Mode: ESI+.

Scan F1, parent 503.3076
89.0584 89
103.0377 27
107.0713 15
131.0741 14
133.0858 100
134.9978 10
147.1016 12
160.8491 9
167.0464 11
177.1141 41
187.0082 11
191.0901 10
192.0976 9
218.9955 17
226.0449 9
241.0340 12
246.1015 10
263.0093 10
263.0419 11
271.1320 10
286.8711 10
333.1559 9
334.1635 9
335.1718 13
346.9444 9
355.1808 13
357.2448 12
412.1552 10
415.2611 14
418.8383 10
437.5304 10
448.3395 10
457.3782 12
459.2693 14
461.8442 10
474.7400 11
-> Main product ions: 187.0082 C3H7O9+, 147.1016 C7H15O3+, 133.0858 C6H13O3+, 107.0713 C4H11O3+. Likely undecaethylene glycol, OCCOCCOCCOCCOCCOCCOCCOCCOCCOCCOCCO (C22H46O12, [M+H]+). Observed at 2.0 min.

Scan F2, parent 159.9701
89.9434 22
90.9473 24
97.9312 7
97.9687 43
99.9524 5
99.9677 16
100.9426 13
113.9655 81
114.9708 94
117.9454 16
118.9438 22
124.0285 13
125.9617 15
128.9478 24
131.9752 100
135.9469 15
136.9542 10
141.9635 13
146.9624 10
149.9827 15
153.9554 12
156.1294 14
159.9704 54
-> Likely inorganic or metal-containing ion. (p = 0.80). Observed at 1.8 min.

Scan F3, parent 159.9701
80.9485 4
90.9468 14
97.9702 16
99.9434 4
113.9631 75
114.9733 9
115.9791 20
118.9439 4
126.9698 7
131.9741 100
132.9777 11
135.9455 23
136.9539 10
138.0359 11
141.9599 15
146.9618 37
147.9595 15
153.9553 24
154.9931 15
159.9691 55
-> Likely inorganic or metal-containing ion. (p = 0.80). Observed at 1.8 min.

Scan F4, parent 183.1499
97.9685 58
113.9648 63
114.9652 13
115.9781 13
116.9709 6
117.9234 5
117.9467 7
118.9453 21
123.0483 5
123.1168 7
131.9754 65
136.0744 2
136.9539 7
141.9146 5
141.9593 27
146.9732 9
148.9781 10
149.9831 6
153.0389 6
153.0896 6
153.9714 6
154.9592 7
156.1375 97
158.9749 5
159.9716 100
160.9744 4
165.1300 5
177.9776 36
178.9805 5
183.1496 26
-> Composition C10H19N2O+; not identified further. This scan alone may not settle the call. Some main peaks are unassigned, so the spectrum may be mixed. Observed at 2.2 min.

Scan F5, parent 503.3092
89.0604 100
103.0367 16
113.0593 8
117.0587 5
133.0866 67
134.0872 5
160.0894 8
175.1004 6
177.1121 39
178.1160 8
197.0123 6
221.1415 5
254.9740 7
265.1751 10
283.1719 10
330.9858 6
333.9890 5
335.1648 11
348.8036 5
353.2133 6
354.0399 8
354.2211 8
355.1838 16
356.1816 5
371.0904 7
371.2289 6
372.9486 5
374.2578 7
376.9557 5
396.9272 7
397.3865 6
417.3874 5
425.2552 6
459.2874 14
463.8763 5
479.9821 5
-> Main product ions: 371.2289 C16H35O9+, 177.1121 C8H17O4+, 133.0866 C6H13O3+, 113.0593 C6H9O2+, 89.0604 C4H9O2+. Likely undecaethylene glycol, OCCOCCOCCOCCOCCOCCOCCOCCOCCOCCOCCO (C22H46O12, [M+H]+). (p = 0.82). Observed at 2.0 min.
Candidates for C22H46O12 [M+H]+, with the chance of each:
- undecaethylene glycol, OCCOCCOCCOCCOCCOCCOCCOCCOCCOCCOCCO (82%)
- something else (18%)

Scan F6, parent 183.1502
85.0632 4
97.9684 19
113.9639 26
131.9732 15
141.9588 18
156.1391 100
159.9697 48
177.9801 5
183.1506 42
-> Neutral losses: HCN to 156.1391. Likely formula C10H18N2O ([M+H]+, ion C10H19N2O+). Observed at 1.7 min.

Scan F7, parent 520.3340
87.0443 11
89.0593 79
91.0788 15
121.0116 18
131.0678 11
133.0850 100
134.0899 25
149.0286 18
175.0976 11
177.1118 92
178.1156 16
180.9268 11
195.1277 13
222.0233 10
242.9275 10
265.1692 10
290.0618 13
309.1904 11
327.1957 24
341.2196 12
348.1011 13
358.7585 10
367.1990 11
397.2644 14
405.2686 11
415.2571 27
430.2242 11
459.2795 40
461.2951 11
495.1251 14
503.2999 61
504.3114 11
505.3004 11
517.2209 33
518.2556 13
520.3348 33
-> Peaks explained: 177.1118 C8H17O4+, 89.0593 C4H9O2+. Composition C22H50NO12+; not identified further. Observed at 2.1 min.

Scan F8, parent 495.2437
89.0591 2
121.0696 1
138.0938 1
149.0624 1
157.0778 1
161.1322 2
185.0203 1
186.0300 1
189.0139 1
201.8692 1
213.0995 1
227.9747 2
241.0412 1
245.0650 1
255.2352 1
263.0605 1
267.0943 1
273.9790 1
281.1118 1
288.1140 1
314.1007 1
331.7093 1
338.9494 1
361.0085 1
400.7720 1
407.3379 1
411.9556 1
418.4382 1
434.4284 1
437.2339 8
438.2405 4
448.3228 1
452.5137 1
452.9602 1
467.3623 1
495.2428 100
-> Low-mass fragments fit 161.1322 C12H17+, 89.0591 C4H9O2+. No confident formula. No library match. Observed at 1.9 min.

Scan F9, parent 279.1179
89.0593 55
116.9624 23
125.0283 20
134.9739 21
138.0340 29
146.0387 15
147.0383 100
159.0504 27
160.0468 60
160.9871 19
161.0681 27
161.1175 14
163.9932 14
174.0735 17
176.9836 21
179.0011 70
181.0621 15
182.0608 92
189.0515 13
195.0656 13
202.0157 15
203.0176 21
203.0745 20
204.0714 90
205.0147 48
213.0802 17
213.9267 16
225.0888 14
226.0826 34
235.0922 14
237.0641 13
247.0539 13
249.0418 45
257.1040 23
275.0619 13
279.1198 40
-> Low-mass fragments fit 89.0593 C4H9O2+. No confident formula. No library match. Observed at 2.2 min.

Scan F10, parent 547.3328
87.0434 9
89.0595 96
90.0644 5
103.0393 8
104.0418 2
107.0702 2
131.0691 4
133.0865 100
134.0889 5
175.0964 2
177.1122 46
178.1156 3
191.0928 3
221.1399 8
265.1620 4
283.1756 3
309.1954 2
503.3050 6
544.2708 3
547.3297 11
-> Peaks explained: 177.1122 C8H17O4+, 133.0865 C6H13O3+, 89.0595 C4H9O2+. [M+H]+ of C24H50O13; best candidate, uncertain: dodecaethylene glycol, OCCOCCOCCOCCOCCOCCOCCOCCOCCOCCOCCOCCO. Class: Organooxygen compounds. (p = 0.70). Observed at 2.3 min.
Candidates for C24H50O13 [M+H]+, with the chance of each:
- dodecaethylene glycol, OCCOCCOCCOCCOCCOCCOCCOCCOCCOCCOCCOCCO (70%)
- something else (30%)

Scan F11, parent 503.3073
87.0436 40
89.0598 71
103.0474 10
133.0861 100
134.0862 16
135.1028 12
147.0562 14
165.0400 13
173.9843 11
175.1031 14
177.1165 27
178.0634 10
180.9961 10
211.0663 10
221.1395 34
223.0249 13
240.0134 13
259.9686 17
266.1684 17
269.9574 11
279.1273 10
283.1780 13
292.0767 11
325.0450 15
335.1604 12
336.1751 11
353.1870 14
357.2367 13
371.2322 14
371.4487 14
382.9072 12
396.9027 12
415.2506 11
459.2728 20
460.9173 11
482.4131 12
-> Peaks explained: 221.1395 C10H21O5+, 133.0861 C6H13O3+, 89.0598 C4H9O2+, 87.0436 C4H7O2+. Likely undecaethylene glycol, OCCOCCOCCOCCOCCOCCOCCOCCOCCOCCOCCO (C22H46O12, [M+H]+). Observed at 1.9 min.

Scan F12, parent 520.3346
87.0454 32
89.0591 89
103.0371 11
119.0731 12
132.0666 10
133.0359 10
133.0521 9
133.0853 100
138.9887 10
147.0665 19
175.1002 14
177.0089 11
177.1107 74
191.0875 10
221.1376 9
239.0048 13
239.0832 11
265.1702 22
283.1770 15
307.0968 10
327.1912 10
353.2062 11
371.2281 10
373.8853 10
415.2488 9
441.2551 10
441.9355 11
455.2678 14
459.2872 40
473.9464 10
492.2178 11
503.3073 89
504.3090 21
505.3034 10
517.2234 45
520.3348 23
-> Neutral losses: NH3 to 503.3073. Fragment formulas: 503.3073 C22H47O12+, 371.2281 C16H35O9+, 283.1770 C12H27O7+, 221.1376 C10H21O5+, 133.0853 C6H13O3+, 89.0591 C4H9O2+. Likely undecaethylene glycol, OCCOCCOCCOCCOCCOCCOCCOCCOCCOCCOCCO (C22H46O12, [M+NH4]+). Observed at 2.0 min.

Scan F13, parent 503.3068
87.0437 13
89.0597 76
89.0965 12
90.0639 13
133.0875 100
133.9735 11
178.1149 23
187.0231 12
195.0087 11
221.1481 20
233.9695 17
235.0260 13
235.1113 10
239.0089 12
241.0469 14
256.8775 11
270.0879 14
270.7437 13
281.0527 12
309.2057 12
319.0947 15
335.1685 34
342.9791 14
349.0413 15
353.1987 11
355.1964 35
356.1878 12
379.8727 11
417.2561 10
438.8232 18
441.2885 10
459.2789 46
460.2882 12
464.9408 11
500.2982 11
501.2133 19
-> Assigned ions: 459.2789 C20H43O11+, 355.1964 C15H31O9+, 89.0597 C4H9O2+, 87.0437 C4H7O2+. Tentative composition C22H47O12+. Some main peaks are unassigned, so the spectrum may be mixed. Observed at 1.9 min.

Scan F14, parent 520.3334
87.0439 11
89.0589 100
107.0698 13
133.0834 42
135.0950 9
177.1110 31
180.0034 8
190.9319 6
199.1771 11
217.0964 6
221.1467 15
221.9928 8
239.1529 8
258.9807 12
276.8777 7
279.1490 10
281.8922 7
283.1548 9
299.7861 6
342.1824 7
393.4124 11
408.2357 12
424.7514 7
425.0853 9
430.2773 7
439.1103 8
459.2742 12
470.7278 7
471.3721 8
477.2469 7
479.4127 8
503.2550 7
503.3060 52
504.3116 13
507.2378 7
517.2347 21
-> Neutral losses: NH3 to 503.3060. Likely undecaethylene glycol, OCCOCCOCCOCCOCCOCCOCCOCCOCCOCCOCCO (C22H46O12, [M+NH4]+). (p = 0.83). Observed at 2.0 min.
Candidates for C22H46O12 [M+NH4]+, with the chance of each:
- undecaethylene glycol, OCCOCCOCCOCCOCCOCCOCCOCCOCCOCCOCCO (83%)
- something else (17%)

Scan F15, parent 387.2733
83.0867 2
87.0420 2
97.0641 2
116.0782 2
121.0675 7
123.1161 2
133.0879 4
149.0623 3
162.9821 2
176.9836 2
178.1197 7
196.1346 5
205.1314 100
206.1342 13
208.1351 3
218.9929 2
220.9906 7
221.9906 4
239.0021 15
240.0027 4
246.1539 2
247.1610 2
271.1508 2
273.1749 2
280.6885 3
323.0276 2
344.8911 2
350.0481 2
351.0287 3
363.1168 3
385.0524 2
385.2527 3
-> Tentative composition C20H36N4NaO2+. This scan alone may not settle the call. (p = 0.76). Observed at 1.7 min.

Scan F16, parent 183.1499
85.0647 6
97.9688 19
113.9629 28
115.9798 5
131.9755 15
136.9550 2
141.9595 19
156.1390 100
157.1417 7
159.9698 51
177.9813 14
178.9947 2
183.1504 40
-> Neutral losses: HCN to 156.1390. Likely formula C10H18N2O ([M+H]+, ion C10H19N2O+). Some main peaks are unassigned, so the spectrum may be mixed. Observed at 1.7 min.

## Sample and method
Organism: Homo sapiens
Acquired on: maXis
Preparation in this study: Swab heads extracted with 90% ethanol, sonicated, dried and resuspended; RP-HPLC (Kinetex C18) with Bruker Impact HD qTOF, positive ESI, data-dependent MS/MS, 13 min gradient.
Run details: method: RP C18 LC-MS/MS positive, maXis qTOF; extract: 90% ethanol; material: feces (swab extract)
Title: AMG 500 antibiotics 09222016
